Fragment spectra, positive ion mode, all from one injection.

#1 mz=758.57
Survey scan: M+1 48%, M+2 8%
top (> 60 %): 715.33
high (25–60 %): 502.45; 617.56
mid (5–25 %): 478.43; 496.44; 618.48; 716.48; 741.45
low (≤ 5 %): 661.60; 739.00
Best ion formula, uncertain: C42H81NO8P+. This spectrum alone may not be enough to confirm it. Observed at 2242 s. Energy setting: 35.

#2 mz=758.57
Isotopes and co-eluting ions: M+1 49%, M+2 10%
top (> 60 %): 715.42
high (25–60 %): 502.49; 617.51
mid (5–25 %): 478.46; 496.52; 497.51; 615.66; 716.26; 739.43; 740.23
Best ion formula, uncertain: C42H81NO8P+. This spectrum alone may not be enough to confirm it. Observed at 2244 s. Energy setting: 35.

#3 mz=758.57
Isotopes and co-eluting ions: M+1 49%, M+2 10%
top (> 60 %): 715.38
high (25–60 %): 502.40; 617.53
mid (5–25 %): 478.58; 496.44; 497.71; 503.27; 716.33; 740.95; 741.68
Best ion formula, uncertain: C42H81NO8P+. This spectrum alone may not be enough to confirm it. Observed at 2244 s. Energy setting: 35.

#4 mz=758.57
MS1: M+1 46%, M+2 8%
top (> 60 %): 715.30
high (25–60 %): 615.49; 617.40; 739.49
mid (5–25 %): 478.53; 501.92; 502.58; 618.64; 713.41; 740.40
Best ion formula, uncertain: C42H81NO8P+. This spectrum alone may not be enough to confirm it. Observed at 2246 s. Energy setting: 35.

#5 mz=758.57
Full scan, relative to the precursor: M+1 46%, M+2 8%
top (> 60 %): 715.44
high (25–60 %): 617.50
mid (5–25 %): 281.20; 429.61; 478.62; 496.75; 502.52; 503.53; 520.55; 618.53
Best ion formula, uncertain: C42H81NO8P+. This spectrum alone may not be enough to confirm it. Observed at 2246 s. Energy setting: 35.

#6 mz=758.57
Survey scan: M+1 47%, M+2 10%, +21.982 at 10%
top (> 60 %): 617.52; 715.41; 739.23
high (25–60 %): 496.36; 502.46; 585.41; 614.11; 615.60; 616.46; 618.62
Best ion formula, uncertain: C42H81NO8P+. This spectrum alone may not be enough to confirm it. Observed at 2248 s. Energy setting: 35.

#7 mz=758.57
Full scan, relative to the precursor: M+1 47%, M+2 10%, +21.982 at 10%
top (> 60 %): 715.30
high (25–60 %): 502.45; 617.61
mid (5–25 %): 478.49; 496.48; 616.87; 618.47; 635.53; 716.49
Best ion formula, uncertain: C42H81NO8P+. This spectrum alone may not be enough to confirm it. Observed at 2249 s. Energy setting: 35.

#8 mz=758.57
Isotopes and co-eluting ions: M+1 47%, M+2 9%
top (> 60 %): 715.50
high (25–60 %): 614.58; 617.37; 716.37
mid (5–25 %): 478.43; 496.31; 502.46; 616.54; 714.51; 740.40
Best ion formula, uncertain: C42H81NO8P+. This spectrum alone may not be enough to confirm it. Observed at 2250 s. Energy setting: 35.

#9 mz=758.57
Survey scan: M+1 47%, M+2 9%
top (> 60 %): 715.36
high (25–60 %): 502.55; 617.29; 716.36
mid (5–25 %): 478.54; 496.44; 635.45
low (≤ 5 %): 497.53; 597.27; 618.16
Best ion formula, uncertain: C42H81NO8P+. This spectrum alone may not be enough to confirm it. Observed at 2251 s. Energy setting: 35.

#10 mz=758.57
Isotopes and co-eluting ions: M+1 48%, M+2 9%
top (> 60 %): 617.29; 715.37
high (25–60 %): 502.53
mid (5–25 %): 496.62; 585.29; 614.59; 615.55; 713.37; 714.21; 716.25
Best ion formula, uncertain: C42H81NO8P+. This spectrum alone may not be enough to confirm it. Observed at 2252 s. Energy setting: 35.

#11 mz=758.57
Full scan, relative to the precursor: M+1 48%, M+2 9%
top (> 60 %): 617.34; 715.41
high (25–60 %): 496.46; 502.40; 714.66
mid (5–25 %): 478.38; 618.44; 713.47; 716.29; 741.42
Best ion formula, uncertain: C42H81NO8P+. This spectrum alone may not be enough to confirm it. Observed at 2253 s. Energy setting: 35.

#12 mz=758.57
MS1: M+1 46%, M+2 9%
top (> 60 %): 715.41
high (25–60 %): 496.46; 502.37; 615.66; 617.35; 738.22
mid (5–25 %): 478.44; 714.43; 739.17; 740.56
Best ion formula, uncertain: C42H81NO8P+. This spectrum alone may not be enough to confirm it. Observed at 2255 s. Energy setting: 35.

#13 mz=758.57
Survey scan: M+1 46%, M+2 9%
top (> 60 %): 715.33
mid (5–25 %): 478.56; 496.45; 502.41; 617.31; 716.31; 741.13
Best ion formula, uncertain: C42H81NO8P+. This spectrum alone may not be enough to confirm it. Observed at 2255 s. Energy setting: 35.

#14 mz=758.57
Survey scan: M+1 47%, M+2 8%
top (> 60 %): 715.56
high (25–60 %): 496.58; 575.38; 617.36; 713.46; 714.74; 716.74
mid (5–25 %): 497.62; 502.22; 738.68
Best ion formula, uncertain: C42H81NO8P+. This spectrum alone may not be enough to confirm it. Observed at 2257 s. Energy setting: 35.

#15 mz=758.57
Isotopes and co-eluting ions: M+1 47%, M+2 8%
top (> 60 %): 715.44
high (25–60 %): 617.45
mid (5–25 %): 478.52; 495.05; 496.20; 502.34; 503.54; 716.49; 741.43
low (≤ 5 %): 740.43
Best ion formula, uncertain: C42H81NO8P+. This spectrum alone may not be enough to confirm it. Observed at 2257 s. Energy setting: 35.

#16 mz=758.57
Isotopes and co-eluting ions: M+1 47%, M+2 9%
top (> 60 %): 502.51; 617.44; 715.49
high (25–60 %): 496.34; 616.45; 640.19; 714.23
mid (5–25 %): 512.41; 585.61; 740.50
Best ion formula, uncertain: C42H81NO8P+. This spectrum alone may not be enough to confirm it. Observed at 2259 s. Energy setting: 35.

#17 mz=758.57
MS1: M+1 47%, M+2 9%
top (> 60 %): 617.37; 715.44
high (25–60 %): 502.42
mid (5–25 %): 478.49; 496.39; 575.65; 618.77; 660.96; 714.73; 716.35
Best ion formula, uncertain: C42H81NO8P+. This spectrum alone may not be enough to confirm it. Observed at 2260 s. Energy setting: 35.

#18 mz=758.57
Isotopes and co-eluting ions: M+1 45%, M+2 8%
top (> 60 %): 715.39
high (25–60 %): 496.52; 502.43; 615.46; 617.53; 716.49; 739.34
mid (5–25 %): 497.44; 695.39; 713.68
Best ion formula, uncertain: C42H81NO8P+. This spectrum alone may not be enough to confirm it. Observed at 2261 s. Energy setting: 35.

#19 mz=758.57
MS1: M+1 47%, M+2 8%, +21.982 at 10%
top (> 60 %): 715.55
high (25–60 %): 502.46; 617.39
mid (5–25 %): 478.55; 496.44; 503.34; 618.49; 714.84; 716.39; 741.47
Best ion formula, uncertain: C42H81NO8P+. This spectrum alone may not be enough to confirm it. (p = 0.76). Observed at 2264 s. Energy setting: 35.

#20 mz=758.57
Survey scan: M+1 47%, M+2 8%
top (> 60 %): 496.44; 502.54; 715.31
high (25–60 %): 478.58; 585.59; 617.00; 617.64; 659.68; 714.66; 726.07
Best ion formula, uncertain: C42H81NO8P+. This spectrum alone may not be enough to confirm it. Observed at 2265 s. Energy setting: 35.

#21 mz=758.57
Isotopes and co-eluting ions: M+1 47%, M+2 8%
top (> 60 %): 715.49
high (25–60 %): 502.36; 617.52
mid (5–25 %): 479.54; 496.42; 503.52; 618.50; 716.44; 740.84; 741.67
Best ion formula, uncertain: C42H81NO8P+. This spectrum alone may not be enough to confirm it. Observed at 2267 s. Energy setting: 35.

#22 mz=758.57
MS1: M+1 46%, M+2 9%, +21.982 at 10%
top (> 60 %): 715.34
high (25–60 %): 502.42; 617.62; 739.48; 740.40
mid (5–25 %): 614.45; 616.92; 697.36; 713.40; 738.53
Best ion formula, uncertain: C42H81NO8P+. This spectrum alone may not be enough to confirm it. Observed at 2267 s. Energy setting: 35.

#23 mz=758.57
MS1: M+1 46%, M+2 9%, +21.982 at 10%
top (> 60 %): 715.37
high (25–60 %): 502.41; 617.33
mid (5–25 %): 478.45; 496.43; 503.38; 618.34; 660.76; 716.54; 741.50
Best ion formula, uncertain: C42H81NO8P+. This spectrum alone may not be enough to confirm it. Observed at 2268 s. Energy setting: 35.

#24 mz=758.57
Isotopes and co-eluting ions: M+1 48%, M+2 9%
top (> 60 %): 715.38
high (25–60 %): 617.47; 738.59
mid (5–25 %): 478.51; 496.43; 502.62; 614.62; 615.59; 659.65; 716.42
Best ion formula, uncertain: C42H81NO8P+. This spectrum alone may not be enough to confirm it. Observed at 2269 s. Energy setting: 35.

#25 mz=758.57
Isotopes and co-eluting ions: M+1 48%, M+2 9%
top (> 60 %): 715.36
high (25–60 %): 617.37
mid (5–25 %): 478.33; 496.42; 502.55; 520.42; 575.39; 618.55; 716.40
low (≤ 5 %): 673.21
Best ion formula, uncertain: C42H81NO8P+. This spectrum alone may not be enough to confirm it. Observed at 2270 s. Energy setting: 35.

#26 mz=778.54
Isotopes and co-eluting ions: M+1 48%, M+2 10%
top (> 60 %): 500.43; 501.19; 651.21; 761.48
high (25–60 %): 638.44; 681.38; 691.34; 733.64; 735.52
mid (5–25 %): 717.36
Best ion formula, uncertain: C44H77NO8P+. This spectrum alone may not be enough to confirm it. Observed at 2270 s. Energy setting: 35.

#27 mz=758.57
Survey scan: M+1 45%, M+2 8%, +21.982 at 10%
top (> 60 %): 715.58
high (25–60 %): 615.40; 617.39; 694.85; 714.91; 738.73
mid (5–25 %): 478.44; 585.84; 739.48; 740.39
Best ion formula, uncertain: C42H81NO8P+. This spectrum alone may not be enough to confirm it. Observed at 2272 s. Energy setting: 35.

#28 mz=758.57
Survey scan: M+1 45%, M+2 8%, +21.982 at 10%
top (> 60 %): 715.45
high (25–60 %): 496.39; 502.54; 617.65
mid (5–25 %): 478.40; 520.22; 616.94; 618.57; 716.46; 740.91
Best ion formula, uncertain: C42H81NO8P+. This spectrum alone may not be enough to confirm it. Observed at 2273 s. Energy setting: 35.

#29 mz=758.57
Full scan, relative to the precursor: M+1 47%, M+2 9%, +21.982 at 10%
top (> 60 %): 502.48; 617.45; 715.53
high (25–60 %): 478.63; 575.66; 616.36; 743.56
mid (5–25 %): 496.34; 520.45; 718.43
Best ion formula, uncertain: C42H81NO8P+. This spectrum alone may not be enough to confirm it. (p = 0.76). Observed at 2274 s. Energy setting: 35.

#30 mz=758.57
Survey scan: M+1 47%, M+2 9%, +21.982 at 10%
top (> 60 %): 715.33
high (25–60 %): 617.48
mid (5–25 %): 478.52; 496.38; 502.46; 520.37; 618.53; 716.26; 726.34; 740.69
Best ion formula, uncertain: C42H81NO8P+. This spectrum alone may not be enough to confirm it. Observed at 2275 s. Energy setting: 35.

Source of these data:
Listed for the study as a whole: Medicago truncatula, blank sample
Mass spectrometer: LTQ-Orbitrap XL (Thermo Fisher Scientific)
Sample: organism: Medicago truncatula; cultivar: Jemalong A17; tissue: shoot; treatment: 18O-labeled
Data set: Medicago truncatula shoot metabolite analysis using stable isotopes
